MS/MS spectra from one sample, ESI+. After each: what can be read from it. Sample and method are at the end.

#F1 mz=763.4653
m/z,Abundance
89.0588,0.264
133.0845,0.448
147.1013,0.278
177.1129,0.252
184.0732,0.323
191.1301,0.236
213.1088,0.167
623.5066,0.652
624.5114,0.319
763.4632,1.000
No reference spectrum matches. No confident formula. Small ions: 89.0588 C4H9O2+. Elutes at 526 s.

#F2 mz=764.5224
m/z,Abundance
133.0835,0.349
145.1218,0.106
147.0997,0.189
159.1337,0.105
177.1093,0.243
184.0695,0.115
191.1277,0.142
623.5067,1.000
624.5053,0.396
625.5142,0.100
Ion formula probably C43H75NO8P+. Class: Glycerophospholipids. Elutes at 527 s.
Peak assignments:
  145.1218 C8H17O2+
  147.0997 C7H15O3+
  191.1277 C9H19O4+
  623.5067 C41H67O4+
  624.5053 C37H71NO4P+

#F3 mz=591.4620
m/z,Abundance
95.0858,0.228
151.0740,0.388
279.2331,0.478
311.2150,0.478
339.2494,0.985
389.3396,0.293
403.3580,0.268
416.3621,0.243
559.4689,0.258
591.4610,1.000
Ion formula probably C36H63O6+. Elutes at 527 s.
Peak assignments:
  95.0858 C7H11+
  151.0740 C9H11O2+
  279.2331 C18H31O2+
  339.2494 C20H35O4+
  389.3396 C26H45O2+
  403.3580 C27H47O2+
  591.4610 C36H63O6+ (precursor)

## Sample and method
Organism: Homo sapiens
Instrument: maXis
Run details: material: plasma
Data set: S aureus infection biomarkers
Keywords: GNPS, Metabolomics, plasma, human
